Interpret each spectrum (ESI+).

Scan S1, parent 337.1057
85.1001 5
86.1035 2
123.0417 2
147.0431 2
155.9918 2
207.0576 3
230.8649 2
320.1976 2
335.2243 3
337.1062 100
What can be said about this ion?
Ion formula probably C18H18NaO5+. tR 5.8 min.

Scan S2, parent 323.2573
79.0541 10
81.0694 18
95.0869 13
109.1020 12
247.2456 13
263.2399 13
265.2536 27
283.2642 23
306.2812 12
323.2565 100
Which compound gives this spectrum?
Ion formula probably C18H36NaO3+. (p = 0.78). tR 5.9 min.
Fragment ions: m/z 323.2565 C18H36NaO3+ precursor | m/z 283.2642 C18H35O2+ loss of HNaO | m/z 263.2399 C18H31O+ loss of H5NaO2 | m/z 109.1020 C8H13+ | m/z 95.0869 C7H11+ | m/z 81.0694 C6H9+ | m/z 79.0541 C6H7+

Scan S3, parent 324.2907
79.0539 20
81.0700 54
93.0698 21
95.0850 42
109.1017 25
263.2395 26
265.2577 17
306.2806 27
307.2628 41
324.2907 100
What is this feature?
C20H38NO2+; most likely C20H37NO2 as [M+H]+. No structure assigned. (p = 0.94). tR 5.9 min.
Fragment ions: m/z 324.2907 C20H38NO2+ precursor | m/z 307.2628 C20H35O2+ loss of NH3 | m/z 306.2806 C20H36NO+ loss of H2O | m/z 263.2395 C18H31O+ loss of C2H7NO | m/z 109.1017 C8H13+ | m/z 95.0850 C7H11+ | m/z 93.0698 C7H9+ | m/z 81.0700 C6H9+ | m/z 79.0539 C6H7+

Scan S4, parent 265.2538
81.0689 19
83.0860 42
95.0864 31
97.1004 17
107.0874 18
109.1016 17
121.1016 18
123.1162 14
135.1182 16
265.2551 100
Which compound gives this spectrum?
Composition C18H33O+; not identified further. This scan alone may not settle the call. (p = 0.98). tR 5.9 min.
Fragment ions: m/z 265.2551 C18H33O+ precursor | m/z 135.1182 C10H15+ | m/z 123.1162 C9H15+ | m/z 121.1016 C9H13+ | m/z 109.1016 C8H13+ | m/z 107.0874 C8H11+ | m/z 97.1004 C7H13+ | m/z 95.0864 C7H11+ | m/z 83.0860 C6H11+

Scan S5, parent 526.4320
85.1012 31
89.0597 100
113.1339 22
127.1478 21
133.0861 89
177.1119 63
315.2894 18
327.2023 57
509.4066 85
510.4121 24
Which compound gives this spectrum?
C27H60NO8+; most likely C27H56O8 as [M+NH4]+. No structure assigned. (p = 0.90). tR 6.0 min.
Fragment ions: m/z 509.4066 C27H57O8+ loss of NH3 | m/z 327.2023 C14H31O8+ | m/z 127.1478 C9H19+ | m/z 113.1339 C8H17+ | m/z 85.1012 C6H13+
Candidates for C27H56O8 [M+NH4]+, with the chance of each: CCCCCCCCCCCCCOCCOCCOCCOCCOCCOCCOCCO, p=23% | CC(C)CCCCCCCCCCOCCOCCOCCOCCOCCOCCOCCO, p=16% | none of these, p=61%

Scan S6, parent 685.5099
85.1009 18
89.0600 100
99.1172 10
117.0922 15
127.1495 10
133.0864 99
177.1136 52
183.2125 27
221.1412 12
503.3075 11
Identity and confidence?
Tentatively CCCCCCCCCCCCCOCCOCCOCCOCCOCCOCCOCCOCCOCCOCCOCCO or a related isomer (C35H72O12, [M+H]+). Likely class: Organooxygen compounds. (p = 0.51). tR 6.1 min.
Fragment ions: m/z 503.3075 C22H47O12+ | m/z 221.1412 C10H21O5+ | m/z 183.2125 C13H27+ | m/z 177.1136 C8H17O4+ | m/z 133.0864 C6H13O3+ | m/z 127.1495 C9H19+ | m/z 117.0922 C6H13O2+ | m/z 99.1172 C7H15+ | m/z 89.0600 C4H9O2+ | m/z 85.1009 C6H13+
Candidates for C35H72O12 [M+H]+, with the chance of each: CCCCCCCCCCCCCOCCOCCOCCOCCOCCOCCOCCOCCOCCOCCOCCO, p=37% | CC(C)CCCCCCCCCCOCCOCCOCCOCCOCCOCCOCCOCCOCCOCCOCCO, p=4% | none of these, p=59%

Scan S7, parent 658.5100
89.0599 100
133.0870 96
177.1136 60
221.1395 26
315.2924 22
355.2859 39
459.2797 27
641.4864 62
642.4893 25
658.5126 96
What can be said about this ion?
Tentatively C13-Alcohol-10-ethoxylate, CCCCCCCCCCCCCOCCOCCOCCOCCOCCOCCOCCOCCOCCOCCO or a related isomer (C33H68O11, [M+NH4]+). (p = 0.52). tR 6.1 min.
Fragment ions: m/z 658.5126 C33H72NO11+ precursor | m/z 641.4864 C33H69O11+ loss of NH3 | m/z 459.2797 C20H43O11+ | m/z 355.2859 C21H39O4+ | m/z 315.2924 C19H39O3+ | m/z 221.1395 C10H21O5+ | m/z 177.1136 C8H17O4+ | m/z 133.0870 C6H13O3+ | m/z 89.0599 C4H9O2+
Candidates for C33H68O11 [M+NH4]+, with the chance of each: C13-Alcohol-10-ethoxylate, CCCCCCCCCCCCCOCCOCCOCCOCCOCCOCCOCCOCCOCCOCCO, p=40% | CC(C)CCCCCCCCCCOCCOCCOCCOCCOCCOCCOCCOCCOCCOCCO, p=7% | none of these, p=53%

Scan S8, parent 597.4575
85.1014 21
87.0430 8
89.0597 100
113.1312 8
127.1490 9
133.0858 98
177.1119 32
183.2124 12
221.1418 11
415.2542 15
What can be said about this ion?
C31H65O10+; most likely C31H64O10 as [M+H]+. No structure assigned. Likely class: Organooxygen compounds. (p = 0.83). tR 6.2 min.
Fragment ions: m/z 415.2542 C18H39O10+ | m/z 183.2124 C13H27+ | m/z 177.1119 C8H17O4+ | m/z 133.0858 C6H13O3+ | m/z 127.1490 C9H19+ | m/z 89.0597 C4H9O2+ | m/z 85.1014 C6H13+
Candidates for C31H64O10 [M+H]+, with the chance of each: CCCCCCCCCCCCCOCCOCCOCCOCCOCCOCCOCCOCCOCCO, p=35% | CCCCCCCCCCC(C)COCCOCCOCCOCCOCCOCCOCCOCCOCCO, p=4% | CC(C)CCCCCCCCCCOCCOCCOCCOCCOCCOCCOCCOCCOCCO, p=4% | CCCCCCCC(CCCCC)OCCOCCOCCOCCOCCOCCOCCOCCOCCO, p=3% | none of these, p=54%

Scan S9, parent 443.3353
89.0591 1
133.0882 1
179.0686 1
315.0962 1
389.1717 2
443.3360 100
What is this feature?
Ion formula probably C23H48NaO6+. Another ion of the same compound would help confirm this. tR 6.2 min.

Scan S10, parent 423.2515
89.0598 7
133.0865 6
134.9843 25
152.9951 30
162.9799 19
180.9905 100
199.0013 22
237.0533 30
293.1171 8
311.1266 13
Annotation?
[M+H]+ of C20H39O7P, probably dibutyl 2-dibutoxyphosphorylbutanedioate, CCCCOC(=O)CC(C(=O)OCCCC)P(=O)(OCCCC)OCCCC. (p = 0.76). tR 6.2 min.
Fragment ions: m/z 311.1266 C12H24O7P+ | m/z 293.1171 C12H22O6P+ | m/z 237.0533 C8H14O6P+ | m/z 199.0013 C4H8O7P+ | m/z 180.9905 C4H6O6P+ | m/z 162.9799 C4H4O5P+ | m/z 152.9951 C3H6O5P+ | m/z 134.9843 C3H4O4P+ | m/z 133.0865 C6H13O3+ | m/z 89.0598 C4H9O2+
Candidates for C20H39O7P [M+H]+, with the chance of each: dibutyl 2-dibutoxyphosphorylbutanedioate, CCCCOC(=O)CC(C(=O)OCCCC)P(=O)(OCCCC)OCCCC, p=76% | none of these, p=24%

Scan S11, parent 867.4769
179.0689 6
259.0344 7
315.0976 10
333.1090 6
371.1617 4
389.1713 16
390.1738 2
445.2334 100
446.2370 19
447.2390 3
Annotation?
Ion formula probably C40H78NaO14P2+. (p = 0.73). tR 6.2 min.
Fragment ions: m/z 259.0344 C8H13NaO6P+ | m/z 179.0689 C8H12NaO3+

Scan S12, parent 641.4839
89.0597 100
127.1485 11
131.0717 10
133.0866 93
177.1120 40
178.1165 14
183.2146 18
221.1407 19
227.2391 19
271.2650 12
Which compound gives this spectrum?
Tentatively C13-Alcohol-10-ethoxylate, CCCCCCCCCCCCCOCCOCCOCCOCCOCCOCCOCCOCCOCCOCCO or a related isomer (C33H68O11, [M+H]+). (p = 0.51). tR 6.3 min.
Fragment ions: m/z 271.2650 C17H35O2+ | m/z 227.2391 C15H31O+ | m/z 221.1407 C10H21O5+ | m/z 177.1120 C8H17O4+ | m/z 133.0866 C6H13O3+ | m/z 131.0717 C6H11O3+ | m/z 127.1485 C9H19+ | m/z 89.0597 C4H9O2+
Candidates for C33H68O11 [M+H]+, with the chance of each: C13-Alcohol-10-ethoxylate, CCCCCCCCCCCCCOCCOCCOCCOCCOCCOCCOCCOCCOCCOCCO, p=34% | CC(C)CCCCCCCCCCOCCOCCOCCOCCOCCOCCOCCOCCOCCOCCO, p=3% | none of these, p=63%

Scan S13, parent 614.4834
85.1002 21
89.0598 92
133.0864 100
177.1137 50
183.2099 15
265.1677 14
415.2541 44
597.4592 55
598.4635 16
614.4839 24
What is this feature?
Tentatively CCCCCCCCCCCCCOCCOCCOCCOCCOCCOCCOCCOCCOCCO or a related isomer (C31H64O10, [M+NH4]+). (p = 0.51). tR 6.3 min.
Fragment ions: m/z 614.4839 C31H68NO10+ precursor | m/z 597.4592 C31H65O10+ loss of NH3 | m/z 415.2541 C18H39O10+ | m/z 265.1677 C12H25O6+ | m/z 177.1137 C8H17O4+ | m/z 133.0864 C6H13O3+ | m/z 89.0598 C4H9O2+
Candidates for C31H64O10 [M+NH4]+, with the chance of each: CCCCCCCCCCCCCOCCOCCOCCOCCOCCOCCOCCOCCOCCO, p=37% | CC(C)CCCCCCCCCCOCCOCCOCCOCCOCCOCCOCCOCCOCCO, p=6% | CCCCCCCCCCC(C)COCCOCCOCCOCCOCCOCCOCCOCCOCCO, p=4% | none of these, p=53%

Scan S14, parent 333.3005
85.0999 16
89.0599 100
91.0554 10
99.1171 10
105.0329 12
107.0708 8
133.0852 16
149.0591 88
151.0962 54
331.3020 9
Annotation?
C19H41O4+; most likely C19H40O4 as [M+H]+. No structure assigned. This scan alone may not settle the call. (p = 0.81). tR 6.4 min.
Fragment ions: m/z 151.0962 C6H15O4+ | m/z 107.0708 C4H11O3+ | m/z 99.1171 C7H15+ | m/z 91.0554 C7H7+
Candidates for C19H40O4 [M+H]+, with the chance of each: 2-[2-(2-tridecoxyethoxy)ethoxy]ethanol, CCCCCCCCCCCCCOCCOCCOCCO, p=31% | none of these, p=69%

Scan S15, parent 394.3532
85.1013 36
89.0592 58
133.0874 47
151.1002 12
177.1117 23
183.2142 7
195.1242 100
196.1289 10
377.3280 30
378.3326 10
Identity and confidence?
C21H48NO5+; most likely C21H44O5 as [M+NH4]+. No structure assigned. This scan alone may not settle the call. (p = 0.91). tR 6.4 min.
Fragment ions: m/z 377.3280 C21H45O5+ loss of NH3 | m/z 195.1242 C8H19O5+ | m/z 85.1013 C6H13+
Candidates for C21H44O5 [M+NH4]+, with the chance of each: 2-[2-[2-(2-tridecoxyethoxy)ethoxy]ethoxy]ethanol, CCCCCCCCCCCCCOCCOCCOCCOCCO, p=12% | 2-[2-[2-(2-tridecan-7-yloxyethoxy)ethoxy]ethoxy]ethanol, CCCCCCC(CCCCCC)OCCOCCOCCOCCO, p=6% | CCCCCCCCCCCC(C)OCCOCCOCCOCCO (in silico), p=4% | none of these, p=78%

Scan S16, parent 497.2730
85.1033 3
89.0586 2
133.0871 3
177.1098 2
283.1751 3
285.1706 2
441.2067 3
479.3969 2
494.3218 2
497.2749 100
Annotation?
Composition C24H42NaO9+; not identified further. Another ion of the same compound would help confirm this. tR 6.4 min.

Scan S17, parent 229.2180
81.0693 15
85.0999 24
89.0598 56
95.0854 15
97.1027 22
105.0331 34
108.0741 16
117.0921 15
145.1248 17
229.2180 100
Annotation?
Ion formula probably C14H29O2+. tR 6.4 min.

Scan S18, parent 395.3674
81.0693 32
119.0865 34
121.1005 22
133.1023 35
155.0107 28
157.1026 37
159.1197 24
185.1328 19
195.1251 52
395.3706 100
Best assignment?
Ion formula probably C29H47+. This scan alone may not settle the call. Some main peaks are unassigned, so the spectrum may be mixed. tR 6.5 min.

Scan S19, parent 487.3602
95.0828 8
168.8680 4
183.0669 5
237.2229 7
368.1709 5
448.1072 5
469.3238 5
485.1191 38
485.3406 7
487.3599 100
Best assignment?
Ion formula probably C25H52NaO7+. Another ion of the same compound would help confirm this. tR 6.5 min.

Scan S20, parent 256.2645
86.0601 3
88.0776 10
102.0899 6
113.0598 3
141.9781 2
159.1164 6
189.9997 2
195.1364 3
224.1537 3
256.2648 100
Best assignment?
C16H34NO+; most likely C16H33NO as [M+H]+. No structure assigned. tR 6.5 min.

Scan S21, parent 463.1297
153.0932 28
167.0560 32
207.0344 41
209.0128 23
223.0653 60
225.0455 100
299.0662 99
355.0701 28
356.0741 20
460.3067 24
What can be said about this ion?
Ion formula probably C23H22F3N2O3S+. (p = 0.58). tR 6.5 min.

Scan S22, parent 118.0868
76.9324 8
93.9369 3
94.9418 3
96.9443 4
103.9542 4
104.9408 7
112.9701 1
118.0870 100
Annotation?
Ion formula probably C5H12NO2+. tR 6.6 min.

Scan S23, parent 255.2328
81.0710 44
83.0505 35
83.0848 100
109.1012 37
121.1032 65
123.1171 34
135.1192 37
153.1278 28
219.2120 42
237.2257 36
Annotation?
Composition C16H31O2+; not identified further. Some main peaks are unassigned, so the spectrum may be mixed. tR 6.6 min.

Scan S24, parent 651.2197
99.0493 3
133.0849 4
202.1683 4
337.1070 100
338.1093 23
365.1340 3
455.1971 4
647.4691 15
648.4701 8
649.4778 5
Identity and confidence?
Ion formula probably C36H36NaO10+. (p = 0.86). tR 6.6 min.

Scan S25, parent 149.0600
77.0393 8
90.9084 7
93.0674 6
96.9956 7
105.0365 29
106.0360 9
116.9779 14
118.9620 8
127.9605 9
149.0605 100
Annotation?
C9H9O2+; most likely C9H8O2 as [M+H]+. No structure assigned. tR 6.7 min.

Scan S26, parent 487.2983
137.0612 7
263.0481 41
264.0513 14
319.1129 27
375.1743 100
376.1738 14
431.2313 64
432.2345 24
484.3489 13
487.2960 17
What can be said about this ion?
C29H44O4P+; most likely C29H43O4P as [M+H]+. No structure assigned. This scan alone may not settle the call. (p = 0.78). tR 6.7 min.
Fragment ions: m/z 487.2960 C29H44O4P+ precursor | m/z 375.1743 C21H28O4P+ | m/z 319.1129 C17H20O4P+ | m/z 263.0481 C13H12O4P+
Candidates for C29H43O4P [M+H]+, with the chance of each: CC(C)(C)c1cc2c(c(C(C)(C)C)c1)OP(=O)(O)Oc1c(cc(C(C)(C)C)cc1C(C)(C)C)C2, p=38% | none of these, p=62%

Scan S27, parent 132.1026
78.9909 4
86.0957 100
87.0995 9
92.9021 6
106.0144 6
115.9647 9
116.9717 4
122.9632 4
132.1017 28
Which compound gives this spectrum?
Tentatively Leucine, CC(C)CC(N)C(=O)O or a related isomer (C6H13NO2, [M+H]+). (p = 0.52). tR 6.7 min.
Fragment ions: m/z 132.1017 C6H14NO2+ precursor | m/z 86.0957 C5H12N+ loss of CH2O2
Candidates for C6H13NO2 [M+H]+, with the chance of each: Leucine, CC(C)CC(N)C(=O)O, p=52% | Isoleucine, CCC(C)C(N)C(=O)O, p=7% | none of these, p=41%

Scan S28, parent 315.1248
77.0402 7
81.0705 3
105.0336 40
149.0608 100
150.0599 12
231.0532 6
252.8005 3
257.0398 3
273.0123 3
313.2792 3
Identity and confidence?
Tentatively Diethylene glycol dibenzoate, O=C(OCCOCCOC(=O)c1ccccc1)c1ccccc1 or a related isomer (C18H18O5, [M+H]+). This scan alone may not settle the call. (p = 0.69). tR 6.7 min.
Fragment ions: m/z 149.0608 C9H9O2+ | m/z 105.0336 C7H5O+ | m/z 77.0402 C6H5+
Candidates for C18H18O5 [M+H]+, with the chance of each: Diethylene glycol dibenzoate, O=C(OCCOCCOC(=O)c1ccccc1)c1ccccc1, p=46% | none of these, p=54%

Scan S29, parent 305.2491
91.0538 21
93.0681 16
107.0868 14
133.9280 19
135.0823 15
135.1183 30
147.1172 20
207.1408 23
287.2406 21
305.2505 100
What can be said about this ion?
Composition C20H33O2+; not identified further. tR 6.8 min.

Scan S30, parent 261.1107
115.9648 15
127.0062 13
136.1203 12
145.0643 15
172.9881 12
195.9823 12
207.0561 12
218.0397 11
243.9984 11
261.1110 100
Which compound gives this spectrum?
Ion formula probably C13H18NaO4+. This scan alone may not settle the call. tR 6.8 min.

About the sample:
Sample origin: Homo sapiens
Mass spectrometer: maXis
Clinical group: born by C-section
Extract: 90% EtOH
Material: stool
Treatment: antibiotic use within <1 month
Project: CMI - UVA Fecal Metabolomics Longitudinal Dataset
Keywords: CMI, GNPS, Fecal, Metabolomics
